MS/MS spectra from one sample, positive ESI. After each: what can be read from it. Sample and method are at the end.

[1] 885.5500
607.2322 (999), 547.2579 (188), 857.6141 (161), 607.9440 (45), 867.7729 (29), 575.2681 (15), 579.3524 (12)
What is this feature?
Tentative composition C55H73N4O6+. A better scan would help confirm this. Much of the strong signal is not assigned to this ion. tR 22.3 min.

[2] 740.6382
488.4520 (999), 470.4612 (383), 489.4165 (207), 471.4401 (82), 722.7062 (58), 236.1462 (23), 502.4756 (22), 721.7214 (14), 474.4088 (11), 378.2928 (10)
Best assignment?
The ion is C44H86NO7+. A better scan would help confirm this. tR 22.5 min.

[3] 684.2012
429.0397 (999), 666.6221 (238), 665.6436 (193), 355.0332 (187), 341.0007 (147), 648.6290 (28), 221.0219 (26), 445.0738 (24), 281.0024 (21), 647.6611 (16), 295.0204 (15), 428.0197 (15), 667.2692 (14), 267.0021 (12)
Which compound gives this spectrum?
Reads as siloxane background ion. A better scan would help confirm this. Estimated probability 0.93. tR 22.3 min.

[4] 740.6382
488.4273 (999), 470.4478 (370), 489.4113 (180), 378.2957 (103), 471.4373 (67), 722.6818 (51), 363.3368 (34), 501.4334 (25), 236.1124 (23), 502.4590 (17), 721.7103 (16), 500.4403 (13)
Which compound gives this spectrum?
The ion is C44H86NO7+. A better scan would help confirm this. tR 22.4 min.

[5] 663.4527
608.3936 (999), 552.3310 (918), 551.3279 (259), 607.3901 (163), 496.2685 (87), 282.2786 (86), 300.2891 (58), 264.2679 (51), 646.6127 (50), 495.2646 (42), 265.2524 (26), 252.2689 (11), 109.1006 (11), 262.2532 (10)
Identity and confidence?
Neutral losses: C4H8 to 607.3901. Fragments: 607.3901 C38H56O4P+, 551.3279 C34H48O4P+, 495.2646 C30H40O4P+. Likely formula C42H63O4P ([M+H]+, ion C42H64O4P+). tR 22.4 min.

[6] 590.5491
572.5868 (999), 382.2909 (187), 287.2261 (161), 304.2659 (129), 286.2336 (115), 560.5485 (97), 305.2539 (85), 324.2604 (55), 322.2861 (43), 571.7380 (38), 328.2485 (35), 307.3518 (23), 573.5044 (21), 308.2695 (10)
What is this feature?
The ion is C38H72NO3+. A better scan would help confirm this. Much of the strong signal is not assigned to this ion. tR 22.3 min.

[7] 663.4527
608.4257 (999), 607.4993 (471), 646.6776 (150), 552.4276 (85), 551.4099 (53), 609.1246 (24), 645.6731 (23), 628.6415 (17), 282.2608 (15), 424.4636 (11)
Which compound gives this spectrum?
Tentative composition C42H64O4P+. A better scan would help confirm this. tR 22.4 min.

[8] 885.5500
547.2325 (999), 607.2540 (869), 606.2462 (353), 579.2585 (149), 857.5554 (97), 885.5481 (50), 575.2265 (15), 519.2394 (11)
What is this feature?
Tentatively Pheophytin-b, C=Cc1c(C)c2cc3nc(c4c5[nH]c(cc6nc(cc1[nH]2)C(C=O)=C6CC)c(C)c5C(=O)C4C(=O)OC)C(CCC(=O)OCC=C(C)CCCC(C)CCCC(C)CCCC(C)C)C3C or a related isomer (C55H72N4O6, [M+H]+). Class: Tetrapyrroles and derivatives. Estimated probability 0.67. tR 22.3 min.
Structure candidates for C55H72N4O6 [M+H]+, most likely first: Pheophytin-b, C=Cc1c(C)c2cc3nc(c4c5[nH]c(cc6nc(cc1[nH]2)C(C=O)=C6CC)c(C)c5C(=O)C4C(=O)OC)C(CCC(=O)OCC=C(C)CCCC(C)CCCC(C)CCCC(C)C)C3C, p=0.67; not listed, p=0.33

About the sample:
Source given for the study: soil microbial community
Mass spectrometer: LTQ Orbitrap Velos Pro
Preparation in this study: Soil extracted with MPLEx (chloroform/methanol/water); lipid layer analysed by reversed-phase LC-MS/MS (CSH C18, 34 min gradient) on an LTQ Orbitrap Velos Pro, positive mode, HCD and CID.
This injection: time: 0 min after wet-up; treatment: dry soil, no rewetting; material: arid grassland soil; method: LC-MS/MS positive mode, reversed-phase lipidomics
Title: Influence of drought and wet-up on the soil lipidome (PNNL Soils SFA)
